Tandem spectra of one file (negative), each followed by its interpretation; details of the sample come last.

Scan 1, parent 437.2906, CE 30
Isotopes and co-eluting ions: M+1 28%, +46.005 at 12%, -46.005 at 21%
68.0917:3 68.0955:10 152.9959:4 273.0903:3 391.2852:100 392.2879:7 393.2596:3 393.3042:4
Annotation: The ion is C25H41O6-. Likely class: Steroids and steroid derivatives. This scan alone may not settle the call. RT = 732 s.
Annotated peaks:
  391.2852: C24H39O4- (loss of CH2O2)

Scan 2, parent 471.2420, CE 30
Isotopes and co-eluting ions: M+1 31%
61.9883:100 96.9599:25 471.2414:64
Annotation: Ion formula probably C24H39O7S-. Some main peaks are unassigned, so the spectrum may be mixed. RT = 732 s

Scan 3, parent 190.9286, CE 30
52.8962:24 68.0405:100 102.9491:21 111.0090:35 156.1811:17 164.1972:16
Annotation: Reads as inorganic or metal-containing ion. This scan alone may not settle the call. RT = 733 s

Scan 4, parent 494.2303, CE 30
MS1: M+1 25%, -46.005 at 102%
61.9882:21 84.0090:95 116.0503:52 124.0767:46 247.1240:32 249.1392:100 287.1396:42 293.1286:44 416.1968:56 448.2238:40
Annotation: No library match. Candidate ion formulas, none certain: C27H32N3O6- (77% of fragment height). Neutral losses: CH2O2 to 448.2238. RT = 737 s

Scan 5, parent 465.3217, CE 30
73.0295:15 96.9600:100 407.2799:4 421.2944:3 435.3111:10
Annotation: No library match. No formula scored well. The spectrum may be mixed. RT = 740 s

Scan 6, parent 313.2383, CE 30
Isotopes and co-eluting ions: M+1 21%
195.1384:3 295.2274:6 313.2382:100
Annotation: C18H33O4-; most likely C18H34O4 as [M-H]-. No structure assigned. Likely class: Fatty Acyls. This scan alone may not settle the call. RT = 742 s.
Annotated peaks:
  195.1384: C12H19O2- (loss of C6H14O2)
  295.2274: C18H31O3- (loss of H2O)
  313.2382: precursor

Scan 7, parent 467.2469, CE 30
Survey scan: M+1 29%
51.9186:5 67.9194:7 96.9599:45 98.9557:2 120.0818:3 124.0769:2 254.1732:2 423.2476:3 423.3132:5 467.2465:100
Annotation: C25H39O6S-; most likely C25H40O6S as [M-H]-. No structure assigned. RT = 743 s.
Candidates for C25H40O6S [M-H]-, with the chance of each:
  halisulfate 9, CC1CCC2C(=CCCC2(C)C)C1(C)CCC(CCCC1=CC(=O)OC1)COS(=O)(=O)O (0.21)
  CC1CCC2C(=CCCC2(C)C)C1(C)CCC(CCCC1=CCOC1=O)COS(=O)(=O)O (0.04)
  other (0.75)
Annotated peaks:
  96.9599: HO4S-
  467.2465: precursor

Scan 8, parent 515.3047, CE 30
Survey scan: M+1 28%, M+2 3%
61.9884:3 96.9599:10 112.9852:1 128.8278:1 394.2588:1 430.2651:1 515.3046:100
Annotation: Ion formula probably C27H47O7S-. This scan alone may not settle the call. RT = 745 s.
Annotated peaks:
  96.9599: HO4S-
  515.3046: precursor

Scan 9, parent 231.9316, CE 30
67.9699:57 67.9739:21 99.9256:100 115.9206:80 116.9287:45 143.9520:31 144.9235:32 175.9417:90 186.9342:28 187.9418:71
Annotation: Reads as inorganic or metal-containing ion. RT = 748 s

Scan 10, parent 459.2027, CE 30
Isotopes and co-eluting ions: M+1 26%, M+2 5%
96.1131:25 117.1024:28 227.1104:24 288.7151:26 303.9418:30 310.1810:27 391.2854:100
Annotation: Ion formula probably C25H31O8-. This scan alone may not settle the call. Some main peaks are unassigned, so the spectrum may be mixed. RT = 749 s

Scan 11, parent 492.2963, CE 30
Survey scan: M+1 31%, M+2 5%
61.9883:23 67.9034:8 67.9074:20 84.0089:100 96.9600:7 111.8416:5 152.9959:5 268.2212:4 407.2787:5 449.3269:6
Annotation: Ion formula probably C27H42NO7-. This ion alone may not settle the call. RT = 750 s.
Annotated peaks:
  84.0089: C3H2NO2-
  407.2787: C24H39O5- (loss of C3H3NO2)

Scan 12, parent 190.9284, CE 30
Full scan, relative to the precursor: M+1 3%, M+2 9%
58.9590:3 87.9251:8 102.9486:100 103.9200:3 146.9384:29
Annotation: Reads as inorganic or metal-containing ion. RT = 750 s

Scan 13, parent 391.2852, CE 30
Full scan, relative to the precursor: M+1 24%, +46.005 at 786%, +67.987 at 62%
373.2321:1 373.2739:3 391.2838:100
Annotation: Ion formula probably C24H39O4-. May be an in-source fragment. RT = 756 s.
Annotated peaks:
  373.2739: C24H37O3- (loss of H2O)
  391.2838: precursor

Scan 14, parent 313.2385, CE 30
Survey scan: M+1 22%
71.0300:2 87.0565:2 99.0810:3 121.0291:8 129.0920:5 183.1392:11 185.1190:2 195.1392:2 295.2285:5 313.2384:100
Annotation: Tentatively the lipid FA 18:1;O2 (C18H34O4, [M-H]-). RT = 758 s.
Annotated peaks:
  99.0810: C6H11O-
  121.0291: C7H5O2- (loss of C11H28O2)
  129.0920: C7H13O2- (loss of C11H20O2)
  183.1392: C11H19O2- (loss of C7H14O2)
  185.1190: C10H17O3- (loss of C8H16O)
  195.1392: C12H19O2- (loss of C6H14O2)
  295.2285: C18H31O3- (loss of H2O)
  313.2384: precursor

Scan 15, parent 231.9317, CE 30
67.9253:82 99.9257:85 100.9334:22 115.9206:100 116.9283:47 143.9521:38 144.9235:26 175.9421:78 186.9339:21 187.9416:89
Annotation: Reads as inorganic or metal-containing ion. RT = 763 s

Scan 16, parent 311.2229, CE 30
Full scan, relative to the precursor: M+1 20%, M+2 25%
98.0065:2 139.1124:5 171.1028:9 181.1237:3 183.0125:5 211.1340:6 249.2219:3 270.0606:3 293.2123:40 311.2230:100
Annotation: C18H31O4-; most likely C18H32O4 as [M-H]-. No structure assigned. RT = 764 s.
Annotated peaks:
  139.1124: C9H15O- (loss of C9H16O3)
  171.1028: C9H15O3- (loss of C9H16O)
  181.1237: C11H17O2- (loss of C7H14O2)
  211.1340: C12H19O3- (loss of C6H12O)
  249.2219: C17H29O- (loss of CH2O3)
  293.2123: C18H29O3- (loss of H2O)
  311.2230: precursor

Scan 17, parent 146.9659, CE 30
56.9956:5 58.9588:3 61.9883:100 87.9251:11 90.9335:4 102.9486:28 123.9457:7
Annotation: Reads as inorganic or metal-containing ion. This scan alone may not settle the call. RT = 768 s

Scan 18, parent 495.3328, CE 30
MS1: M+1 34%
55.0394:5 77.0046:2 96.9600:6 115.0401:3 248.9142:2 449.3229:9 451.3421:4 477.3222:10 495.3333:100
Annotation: Ion formula probably C28H47O7-. This scan alone may not settle the call. RT = 768 s

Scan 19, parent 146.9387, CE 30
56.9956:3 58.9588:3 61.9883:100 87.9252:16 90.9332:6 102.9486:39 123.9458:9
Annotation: Reads as inorganic or metal-containing ion. This scan alone may not settle the call. The spectrum may be mixed. RT = 768 s

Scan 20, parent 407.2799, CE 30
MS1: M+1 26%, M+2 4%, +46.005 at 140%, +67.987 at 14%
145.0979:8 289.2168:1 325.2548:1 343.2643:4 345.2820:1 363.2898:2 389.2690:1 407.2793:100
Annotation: The ion is C24H39O5-. RT = 769 s

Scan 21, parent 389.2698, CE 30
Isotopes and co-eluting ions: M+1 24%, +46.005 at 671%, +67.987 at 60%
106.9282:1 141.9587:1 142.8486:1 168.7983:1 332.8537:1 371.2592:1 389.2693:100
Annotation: Ion formula probably C24H37O4-. RT = 773 s

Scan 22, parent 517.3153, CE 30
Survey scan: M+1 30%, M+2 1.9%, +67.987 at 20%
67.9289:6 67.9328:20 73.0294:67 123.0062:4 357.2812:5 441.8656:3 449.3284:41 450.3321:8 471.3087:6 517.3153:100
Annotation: Ion formula probably C28H46NaO7-. This ion alone may not settle the call. RT = 774 s

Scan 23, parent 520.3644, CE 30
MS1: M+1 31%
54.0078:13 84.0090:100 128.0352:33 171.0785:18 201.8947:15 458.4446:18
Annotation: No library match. No formula scored well. RT = 783 s

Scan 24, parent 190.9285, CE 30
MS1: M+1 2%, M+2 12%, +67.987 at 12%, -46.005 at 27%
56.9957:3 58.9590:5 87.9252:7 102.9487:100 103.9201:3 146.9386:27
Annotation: Reads as inorganic or metal-containing ion. RT = 784 s

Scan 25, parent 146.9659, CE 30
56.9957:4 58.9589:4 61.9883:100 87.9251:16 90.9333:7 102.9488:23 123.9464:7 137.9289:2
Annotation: Reads as inorganic or metal-containing ion. This scan alone may not settle the call. RT = 784 s

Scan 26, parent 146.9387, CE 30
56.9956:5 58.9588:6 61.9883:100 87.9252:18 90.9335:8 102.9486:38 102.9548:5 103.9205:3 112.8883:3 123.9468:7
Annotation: Reads as inorganic or metal-containing ion. This scan alone may not settle the call. The spectrum may be mixed. RT = 785 s

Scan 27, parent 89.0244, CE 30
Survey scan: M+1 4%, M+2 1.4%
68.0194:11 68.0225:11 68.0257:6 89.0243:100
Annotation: The ion is C3H5O3-. RT = 790 s

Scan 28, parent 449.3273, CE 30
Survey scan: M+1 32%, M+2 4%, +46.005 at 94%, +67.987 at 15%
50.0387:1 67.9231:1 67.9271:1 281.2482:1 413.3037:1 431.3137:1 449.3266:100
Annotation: Ion formula probably C27H45O5-. RT = 791 s

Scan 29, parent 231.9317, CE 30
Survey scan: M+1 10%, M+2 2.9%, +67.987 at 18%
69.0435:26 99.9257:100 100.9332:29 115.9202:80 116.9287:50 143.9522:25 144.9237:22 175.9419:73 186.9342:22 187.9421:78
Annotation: Reads as inorganic or metal-containing ion. RT = 794 s

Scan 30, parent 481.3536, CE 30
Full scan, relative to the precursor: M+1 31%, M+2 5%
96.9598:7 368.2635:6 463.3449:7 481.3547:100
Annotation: Ion formula probably C28H49O6-. This scan alone may not settle the call. RT = 795 s

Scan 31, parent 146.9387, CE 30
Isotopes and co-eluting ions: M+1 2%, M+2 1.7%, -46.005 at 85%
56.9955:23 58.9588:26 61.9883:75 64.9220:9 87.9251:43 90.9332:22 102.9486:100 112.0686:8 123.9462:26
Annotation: Reads as inorganic or metal-containing ion. RT = 800 s

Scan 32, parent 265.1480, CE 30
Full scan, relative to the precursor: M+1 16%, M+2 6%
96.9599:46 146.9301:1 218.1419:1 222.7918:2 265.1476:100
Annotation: C12H25O4S-; most likely C12H26O4S as [M-H]-. No structure assigned. Likely class: Organic sulfuric acids and derivatives. RT = 802 s.
Candidates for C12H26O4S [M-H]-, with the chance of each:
  Dodecyl sulfate, CCCCCCCCCCCCOS(=O)(=O)O (0.30)
  dodecan-5-yl hydrogen sulfate, CCCCCCCC(CCCC)OS(=O)(=O)O (0.05)
  dodecan-4-yl hydrogen sulfate, CCCCCCCCC(CCC)OS(=O)(=O)O (0.04)
  dodecan-6-yl hydrogen sulfate, CCCCCCC(CCCCC)OS(=O)(=O)O (0.04)
  other (0.57)
Annotated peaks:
  96.9599: HO4S- (loss of C12H24)
  265.1476: precursor

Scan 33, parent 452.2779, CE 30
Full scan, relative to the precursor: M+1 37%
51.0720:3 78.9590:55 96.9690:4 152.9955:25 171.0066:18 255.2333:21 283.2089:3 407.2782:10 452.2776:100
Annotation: [M-H]- of C21H44NO7P; probably GPNAE 16:0, CCCCCCCCCCCCCCCC(=O)NCCOP(=O)(O)OCC(O)CO or a near isomer. RT = 808 s.
Candidates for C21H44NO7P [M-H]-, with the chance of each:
  GPNAE 16:0, CCCCCCCCCCCCCCCC(=O)NCCOP(=O)(O)OCC(O)CO (0.77)
  CCCCCCCCCCCCCCCC(=O)C(CN)OP(=O)(O)OCC(O)CO (0.09)
  other (0.14)
Annotated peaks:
  78.9590: O3P-
  96.9690: H2O4P-
  152.9955: C3H6O5P-
  171.0066: C3H8O6P-
  255.2333: C16H31O2- (loss of C5H12NO5P)
  452.2776: precursor

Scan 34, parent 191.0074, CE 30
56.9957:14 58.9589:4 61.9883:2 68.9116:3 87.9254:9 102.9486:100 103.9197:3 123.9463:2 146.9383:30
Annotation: The ion is C6H4N2NaO4-. This ion alone may not settle the call. Some main peaks are unassigned, so the spectrum may be mixed. The spectrum may be mixed. RT = 809 s

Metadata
MS platform: Thermo Scientific Q Exactive Plus
Accession: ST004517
